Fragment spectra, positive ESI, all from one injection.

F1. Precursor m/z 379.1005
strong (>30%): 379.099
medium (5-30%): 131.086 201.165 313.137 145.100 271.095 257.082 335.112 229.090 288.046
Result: Ion formula probably C16H20NaO9+. This scan alone may not settle the call. RT 2.1 min.

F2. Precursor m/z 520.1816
strong (>30%): 177.055 [C10H9O3+] 145.028 [C9H5O2+]
medium (5-30%): 373.128 [C20H21O7+] 207.066 [C11H11O4+] 355.120 [C23H17NO3+•] 178.058 179.071 [C10H11O3+] 259.096 [C15H15O4+] 517.226 175.039 [C10H7O3+]
Result: C25H30NO11+; most likely C25H29NO11 as [M+H]+. No structure assigned. Likely class: Carboxylic acids and derivatives. This scan alone may not settle the call. RT 2.2 min.
Structure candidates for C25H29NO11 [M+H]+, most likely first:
  COc1cc(C(O)C(CO)Oc2ccc(C=CC(=O)NC(CCC(=O)O)C(=O)O)cc2OC)ccc1O (in silico) 17%
  something else 83%

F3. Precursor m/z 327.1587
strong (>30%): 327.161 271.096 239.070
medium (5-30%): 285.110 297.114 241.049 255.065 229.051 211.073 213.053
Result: Precursor loses C3H6 to 285.110, C4H8 to 271.096. Candidate ion formulas, none certain: C12H27N2O6S+ (49% of fragment height). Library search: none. RT 2.2 min.

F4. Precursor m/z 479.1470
strong (>30%): 251.069 [C14H12NaO3+]
medium (5-30%): 269.078 [C14H14NaO4+] 252.073 177.053 147.045 121.065 [C8H9O+] 296.128
weak (<5%): 149.095 [C10H13O+] 460.232 152.108
Result: The ion is C28H24NaO6+. This scan alone may not settle the call. RT 2.2 min.

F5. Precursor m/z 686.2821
strong (>30%): 177.055 [C10H9O3+] 686.280 [C35H44NO13+ (precursor)]
medium (5-30%): 145.029 [C9H5O2+] 207.065 [C11H11O4+] 683.342 121.065 [C8H9O+] 489.204 152.108 147.046 355.122
Result: Ion formula probably C35H44NO13+. RT 2.4 min.

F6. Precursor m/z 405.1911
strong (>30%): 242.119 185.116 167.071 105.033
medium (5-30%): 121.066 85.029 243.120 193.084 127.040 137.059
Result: The ion is C22H29O7+. This scan alone may not settle the call. RT 2.4 min.

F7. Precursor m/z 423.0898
strong (>30%): 423.090 [C17H20NaO11+ (precursor)]
medium (5-30%): 176.070 379.100 [C16H20NaO9+ (loss of CO2)]
weak (<5%): 337.089 [C14H18NaO8+ (loss of C3H2O3)] 380.102 271.042 [C9H12NaO8+] 175.038 185.043 249.111 227.050
Result: C17H20NaO11+; most likely C17H20O11 as [M+Na]+. No structure assigned. RT 2.4 min.

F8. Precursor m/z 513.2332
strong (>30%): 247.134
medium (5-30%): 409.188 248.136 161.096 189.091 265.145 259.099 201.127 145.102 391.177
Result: C25H37O11+; most likely C25H36O11 as [M+H]+. No structure assigned. RT 2.4 min.

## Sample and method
Organism or sample type: Citrus sinensis
Acquired on: maXis 4G
Preparation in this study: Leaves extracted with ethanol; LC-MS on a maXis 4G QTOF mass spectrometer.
Material: leaf
Extract: ethanol
Method: maXis 4G LC-MS
Title: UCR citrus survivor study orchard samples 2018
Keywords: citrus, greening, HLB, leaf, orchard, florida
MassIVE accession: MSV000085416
